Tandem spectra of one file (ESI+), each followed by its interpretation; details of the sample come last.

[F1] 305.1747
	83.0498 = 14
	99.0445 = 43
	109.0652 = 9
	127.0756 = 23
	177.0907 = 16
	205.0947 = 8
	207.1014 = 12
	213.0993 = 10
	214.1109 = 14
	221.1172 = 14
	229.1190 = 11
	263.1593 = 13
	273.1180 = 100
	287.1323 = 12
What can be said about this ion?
Neutral losses: C3H9NO2 to 214.1109. By mass alone: 127.0756 C7H11O2+, 109.0652 C7H9O+, 99.0445 C5H7O2+. It comes off at 3.7 min.

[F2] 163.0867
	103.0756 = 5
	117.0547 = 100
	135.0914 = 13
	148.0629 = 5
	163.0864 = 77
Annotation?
C9H11N2O+; most likely C9H10N2O as [M+H]+. No structure assigned. Much of the strong signal is not assigned to this ion. It comes off at 3.7 min.

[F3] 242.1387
	136.0757 = 6 C8H10NO+
	150.1277 = 11 C10H16N+
	153.0910 = 6 C9H13O2+
	164.0703 = 6 C9H10NO2+
	168.0654 = 9 C8H10NO3+
	178.1226 = 57 C11H16NO+
	182.0811 = 19 C9H12NO3+
	196.0968 = 7 C10H14NO3+
	196.1333 = 13 C11H18NO2+
	198.1025 = 100
	210.0760 = 6
	224.0923 = 6
	224.1275 = 9 C12H18NO3+
	242.1369 = 12 C12H20NO4+ (precursor)
Best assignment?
Composition C12H20NO4+; not identified further. Confidence 0.98. It comes off at 3.7 min.

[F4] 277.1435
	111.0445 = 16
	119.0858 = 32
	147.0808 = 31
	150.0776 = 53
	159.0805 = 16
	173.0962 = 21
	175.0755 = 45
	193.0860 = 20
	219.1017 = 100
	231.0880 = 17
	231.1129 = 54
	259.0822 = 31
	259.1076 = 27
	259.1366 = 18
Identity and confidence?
By mass alone: 119.0858 C9H11+, 111.0445 C6H7O2+. It comes off at 3.7 min.

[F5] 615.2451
	190.0976 = 12 C10H12N3O+
	255.1127 = 21 C15H15N2O2+
	268.1206 = 58 C16H16N2O2+•
	269.1284 = 34 C16H17N2O2+
	270.1363 = 69 C16H18N2O2+•
	271.1440 = 25 C16H19N2O2+
	296.1157 = 34 C17H16N2O3+•
	297.1235 = 18 C17H17N2O3+
	314.1260 = 54 C17H18N2O4+•
	315.1339 = 100 C17H19N2O4+
	390.1812 = 10 C23H24N3O3+
	571.2552 = 32 C32H35N4O6+
	597.2347 = 10 C33H33N4O7+
	615.2448 = 63 C33H35N4O8+ (precursor)
What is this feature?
C33H35N4O8+; most likely C33H34N4O8 as [M+H]+. No structure assigned. Confidence 0.81. It comes off at 3.8 min.
Possible structures for C33H34N4O8 [M+H]+ (probability): COc1cc(-c2ccc(N3CCCN(c4ccc(-c5cc(OC)c(C(=O)O)c(OC)c5)cn4)CC3)nc2)cc(OC)c1C(=O)O (0.20); something else (0.80)

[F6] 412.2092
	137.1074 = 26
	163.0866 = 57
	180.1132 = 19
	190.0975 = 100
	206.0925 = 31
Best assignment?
By mass alone: 137.1074 C8H13N2+. Formula candidates: C20H26N7O3+ 0.32. It comes off at 3.8 min.

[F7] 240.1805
	103.0758 = 100 C5H11O2+
	124.0759 = 12
	125.0837 = 4
	147.1016 = 19 C7H15O3+
	223.1540 = 15 C10H23O5+
What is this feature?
[M+NH4]+ of C10H22O5, probably Tetraglyme, COCCOCCOCCOCCOC. Likely class: Organooxygen compounds. Confidence 0.72. It comes off at 3.8 min.
Possible structures for C10H22O5 [M+NH4]+ (probability): Tetraglyme, COCCOCCOCCOCCOC (0.72); something else (0.28)

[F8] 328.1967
	89.0602 = 26 C4H9O2+
	117.0549 = 100 C5H9O3+
	133.0860 = 16
	161.0808 = 8 C7H13O4+
	177.1121 = 6 C8H17O4+
	311.1700 = 15 C13H27O8+
Identity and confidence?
[M+NH4]+ of C13H26O8, probably COC(=O)COCCOCCOCCOCCOCCO. Likely class: Carboxylic acids and derivatives. Confidence 0.73. It comes off at 3.8 min.
Possible structures for C13H26O8 [M+NH4]+ (probability): COC(=O)COCCOCCOCCOCCOCCO (0.73); something else (0.27)

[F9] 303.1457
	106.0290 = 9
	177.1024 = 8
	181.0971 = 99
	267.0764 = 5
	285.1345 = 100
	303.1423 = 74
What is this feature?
Neutral losses: H2O to 285.1345. Formula candidates: C15H19N4O3+ 0.88. Top candidate: [M+H]+ of C15H18N4O3. Assuming C15H19N4O3+: fragment formulas: 285.1345 C15H17N4O2+, 181.0971 C9H13N2O2+, 177.1024 C10H13N2O+, 106.0290 C6H4NO+. It comes off at 3.8 min.

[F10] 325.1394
	81.0341 = 12 C5H5O+
	89.0603 = 6 C4H9O2+
	99.0446 = 8 C5H7O2+
	113.0600 = 6 C6H9O2+
	124.0759 = 9 C7H10NO+
	133.0861 = 4
	175.0869 = 6 C10H11N2O+
	191.0816 = 100 C10H11N2O2+
	205.0974 = 5 C11H13N2O2+
	289.1156 = 5
	293.0920 = 6
	307.0930 = 5
	307.1285 = 47 C15H19N2O5+
	325.1375 = 38 C15H21N2O6+ (precursor)
Identity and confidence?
[M+H]+ of C15H20N2O6, probably Quinoxalinedione + 2Methyl +, Cc1cc2[nH]c(=O)c(=O)n(CC(O)C(O)C(O)CO)c2cc1C. Likely class: Diazanaphthalenes. Confidence 0.80. It comes off at 3.8 min.
Possible structures for C15H20N2O6 [M+H]+ (probability): Quinoxalinedione + 2Methyl +, Cc1cc2[nH]c(=O)c(=O)n(CC(O)C(O)C(O)CO)c2cc1C (0.80); something else (0.20)

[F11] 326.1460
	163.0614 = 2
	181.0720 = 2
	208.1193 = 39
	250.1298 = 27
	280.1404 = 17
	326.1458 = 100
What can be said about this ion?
Neutral losses: CH2O2 to 280.1404. It comes off at 3.8 min.

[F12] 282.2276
	101.0602 = 5 C5H9O2+
	103.0395 = 4 C4H7O3+
	103.0758 = 65 C5H11O2+
	117.0914 = 26 C6H13O2+
	121.0862 = 6
	161.1174 = 21
	179.1279 = 10 C8H19O4+
	219.1591 = 5 C11H23O4+
	237.1698 = 100 C11H25O5+
	264.0867 = 5
	264.1240 = 5
Identity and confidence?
C13H32NO5+; most likely C13H28O5 as [M+NH4]+. No structure assigned. Confidence 0.75. It comes off at 3.9 min.

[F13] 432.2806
	87.0447 = 5 C4H7O2+
	89.0603 = 100 C4H9O2+
	133.0861 = 72
	177.1122 = 22 C8H17O4+
	221.1383 = 4 C10H21O5+
	415.2539 = 21 C18H39O10+
Best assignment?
[M+NH4]+ of C18H38O10, probably Nonaethylene glycol, OCCOCCOCCOCCOCCOCCOCCOCCOCCO. Likely class: Organooxygen compounds. Confidence 0.88. It comes off at 3.9 min.
Possible structures for C18H38O10 [M+NH4]+ (probability): Nonaethylene glycol, OCCOCCOCCOCCOCCOCCOCCOCCOCCO (0.88); something else (0.12)

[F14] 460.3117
	87.0447 = 7 C4H7O2+
	89.0603 = 100 C4H9O2+
	95.0497 = 5 C6H7O+
	133.0861 = 94
	177.1124 = 32 C8H17O4+
	221.1380 = 6 C10H21O5+
	283.1753 = 4 C12H27O7+
	361.1274 = 4
	371.2273 = 4 C16H35O9+
	379.1411 = 4
	407.1321 = 6
	415.2540 = 42 C18H39O10+
	425.1428 = 5
	460.3106 = 11 C20H46NO10+ (precursor)
What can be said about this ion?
Tentatively PEG-10EO, CCOCCOCCOCCOCCOCCOCCOCCOCCOCCO (C20H42O10, [M+NH4]+). Likely class: Organooxygen compounds. Confidence 0.52. It comes off at 3.9 min.
Possible structures for C20H42O10 [M+NH4]+ (probability): PEG-10EO, CCOCCOCCOCCOCCOCCOCCOCCOCCOCCO (0.52); something else (0.48)

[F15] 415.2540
	83.0498 = 5 C5H7O+
	87.0447 = 6 C4H7O2+
	89.0603 = 100 C4H9O2+
	95.0497 = 6 C6H7O+
	133.0862 = 59
	177.1123 = 13 C8H17O4+
Best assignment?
[M+H]+ of C18H38O10, probably Nonaethylene glycol, OCCOCCOCCOCCOCCOCCOCCOCCOCCO. Likely class: Organooxygen compounds. Confidence 0.88. It comes off at 3.9 min.
Possible structures for C18H38O10 [M+H]+ (probability): Nonaethylene glycol, OCCOCCOCCOCCOCCOCCOCCOCCOCCO (0.88); something else (0.12)

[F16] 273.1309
	124.0759 = 1
	201.1098 = 27 C8H18NaO4+
	202.0612 = 3
	246.0510 = 2
	273.1305 = 100 C11H22NaO6+ (precursor)
What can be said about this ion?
C11H22NaO6+; most likely C11H22O6 as [M+Na]+. No structure assigned. Another ion of the same compound would help confirm this. Confidence 0.88. It comes off at 3.9 min.

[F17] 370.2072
	99.0446 = 19 C5H7O2+
	103.0395 = 22 C4H7O3+
	117.0550 = 100 C5H9O3+
	138.0914 = 11 C8H12NO+
	261.0934 = 25
	263.1098 = 11
	267.1441 = 11 C11H23O7+
	275.1105 = 27
	291.1058 = 14
	303.1055 = 26
	317.1395 = 13
	325.1501 = 12 C13H25O9+
	335.1432 = 13
	370.2072 = 55 C15H32NO9+ (precursor)
What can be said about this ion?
Best ion formula, uncertain: C15H32NO9+. Confidence 0.53. It comes off at 3.9 min.

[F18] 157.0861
	79.0547 = 100 C6H7+
	81.0339 = 15 C5H5O+
	83.0496 = 17 C5H7O+
	95.0495 = 38 C6H7O+
	97.0288 = 4 C5H5O2+
	97.0651 = 65 C6H9O+
	107.0493 = 33 C7H7O+
	125.0597 = 35 C7H9O2+
	143.0701 = 8 C7H11O3+
Best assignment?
C8H13O3+; most likely C8H12O3 as [M+H]+. No structure assigned. Confidence 0.80. It comes off at 4.0 min.

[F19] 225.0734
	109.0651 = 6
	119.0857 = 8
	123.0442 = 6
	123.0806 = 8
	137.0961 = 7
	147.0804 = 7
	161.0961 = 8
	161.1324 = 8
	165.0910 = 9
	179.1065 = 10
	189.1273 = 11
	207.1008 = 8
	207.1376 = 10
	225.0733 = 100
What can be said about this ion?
Best ion formula, uncertain: C9H14NaO5+. It comes off at 4.0 min.

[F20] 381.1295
	125.0599 = 16 C7H9O2+
	243.1129 = 17 C14H15N2O2+
	257.0921 = 19 C14H13N2O3+
	267.0762 = 46 C15H11N2O3+
	271.1074 = 72 C15H15N2O3+
	285.0868 = 97 C15H13N2O4+
	289.0818 = 20 C14H13N2O5+
	299.1018 = 14 C16H15N2O4+
	303.0973 = 14 C15H15N2O5+
	313.0817 = 95 C16H13N2O5+
	317.1123 = 25 C16H17N2O5+
	331.0923 = 100 C16H15N2O6+
	349.1393 = 20
	381.1280 = 22 C17H21N2O8+ (precursor)
Identity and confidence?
C17H21N2O8+; most likely C17H20N2O8 as [M+H]+. No structure assigned. Confidence 0.83. It comes off at 4.0 min.

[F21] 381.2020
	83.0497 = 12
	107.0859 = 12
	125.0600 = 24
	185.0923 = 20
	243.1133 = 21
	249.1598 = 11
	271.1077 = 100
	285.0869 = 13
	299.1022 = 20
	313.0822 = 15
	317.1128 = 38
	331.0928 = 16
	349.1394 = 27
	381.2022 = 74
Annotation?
Neutral losses: C5H8O4 to 249.1598. By mass alone: 125.0600 C7H9O2+, 107.0859 C8H11+. It comes off at 4.1 min.

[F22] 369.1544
	97.0287 = 33 C5H5O2+
	111.0807 = 6 C7H11O+
	121.0649 = 4 C8H9O+
	139.0752 = 47 C8H11O2+
	167.0701 = 37 C9H11O3+
	185.0807 = 100 C9H13O4+
	192.0765 = 12
	218.0558 = 24
	308.1236 = 8
	352.1135 = 16
What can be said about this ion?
Best ion formula, uncertain: C18H25O8+. Confidence 0.80. It comes off at 4.1 min.

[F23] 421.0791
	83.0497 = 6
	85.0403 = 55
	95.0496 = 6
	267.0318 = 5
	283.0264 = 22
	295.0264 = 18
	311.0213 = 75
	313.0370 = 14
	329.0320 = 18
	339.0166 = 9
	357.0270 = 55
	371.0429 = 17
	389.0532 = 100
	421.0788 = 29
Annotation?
Neutral losses: CH4O to 389.0532. By mass alone: 95.0496 C6H7O+. Formula candidates: C18H18N2O8P+ 0.13. It comes off at 4.1 min.

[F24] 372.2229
	89.0603 = 30 C4H9O2+
	117.0549 = 100 C5H9O3+
	133.0861 = 23
	161.0810 = 11 C7H13O4+
	177.1123 = 6 C8H17O4+
	355.1996 = 12
	372.2223 = 6 C15H34NO9+ (precursor)
What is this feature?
[M+NH4]+ of C15H30O9, probably COC(=O)COCCOCCOCCOCCOCCOCCO. Likely class: Carboxylic acids and derivatives. Confidence 0.72. It comes off at 4.1 min.
Possible structures for C15H30O9 [M+NH4]+ (probability): COC(=O)COCCOCCOCCOCCOCCOCCO (0.72); O=C(O)CCOCCOCCOCCOCCOCCOCCO (0.05); something else (0.23)

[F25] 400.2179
	87.0446 = 15 C4H7O2+
	89.0602 = 14 C4H9O2+
	103.0394 = 100 C4H7O3+
	113.0600 = 6 C6H9O2+
	131.0704 = 7 C6H11O3+
	133.0861 = 13
	147.0652 = 9 C6H11O4+
	177.1122 = 4 C8H17O4+
	191.0915 = 6 C8H15O5+
	235.1173 = 4 C10H19O6+
	307.1751 = 11 C14H27O7+
	337.1865 = 5 C15H29O8+
Best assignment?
Best ion formula, uncertain: C16H34NO10+. Confidence 0.68. It comes off at 4.2 min.

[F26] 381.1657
	150.0549 = 9 C8H8NO2+
	229.0975 = 9 C13H13N2O2+
	243.1130 = 24 C14H15N2O2+
	257.0920 = 9
	259.1077 = 41 C14H15N2O3+
	271.1076 = 100 C15H15N2O3+
	273.1230 = 8 C15H17N2O3+
	285.0870 = 7 C15H13N2O4+
	299.1023 = 24 C16H15N2O4+
	301.1181 = 74 C16H17N2O4+
	317.1129 = 36 C16H17N2O5+
	319.1287 = 45 C16H19N2O5+
	331.0919 = 7
	349.1392 = 27 C17H21N2O6+
Best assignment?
Best ion formula, uncertain: C18H25N2O7+. Confidence 0.59. It comes off at 4.2 min.

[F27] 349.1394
	86.0606 = 38 C4H8NO+
	87.0558 = 38 C3H7N2O+
	121.0651 = 19 C8H9O+
	121.1014 = 100
	135.0805 = 38
	145.1012 = 21
	149.0962 = 58
	229.1587 = 46 C16H21O+
	248.1645 = 24
	259.1078 = 35 C14H15N2O3+
	271.1078 = 36 C15H15N2O3+
	271.1690 = 37
	301.1182 = 40 C16H17N2O4+
	349.1360 = 18 C17H21N2O6+ (precursor)
What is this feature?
Best ion formula, uncertain: C17H21N2O6+. The call may need more than this one scan. Confidence 0.55. It comes off at 4.2 min.

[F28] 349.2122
	86.0606 = 37 C4H8NO+
	87.0558 = 38 C3H7N2O+
	121.0650 = 19 C8H9O+
	121.1014 = 100
	135.0805 = 38
	145.1012 = 21
	149.0961 = 61
	229.1586 = 46 C16H21O+
	248.1644 = 24 C15H22NO2+
	259.1078 = 29
	271.1077 = 30
	271.1690 = 36 C18H23O2+
	301.1180 = 33
	349.2141 = 33 C19H29N2O4+ (precursor)
Best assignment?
Best ion formula, uncertain: C19H29N2O4+. Confidence 0.84. It comes off at 4.2 min.

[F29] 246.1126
	119.0857 = 9 C9H11+
	133.1012 = 20
	151.1117 = 8
	161.0960 = 16 C11H13O+
	165.0911 = 6 C10H13O2+
	179.1066 = 7 C11H15O2+
	186.1026 = 22
	190.0861 = 11 C11H12NO2+
	193.1223 = 15
	200.1275 = 3
	211.0966 = 6
	214.0974 = 16
	228.1017 = 11 C14H14NO2+
	246.1113 = 100 C14H16NO3+ (precursor)
Which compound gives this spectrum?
Best ion formula, uncertain: C14H16NO3+. Confidence 0.83. It comes off at 4.2 min.

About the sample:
Source given for the study: Bacillariophyta
Mass spectrometer: Q Exactive
Preparation in this study: Culture extracts concentrated by PPL solid-phase extraction; analysed on a Q Exactive LC-MS.
Extract: PPL solid-phase extraction
Study: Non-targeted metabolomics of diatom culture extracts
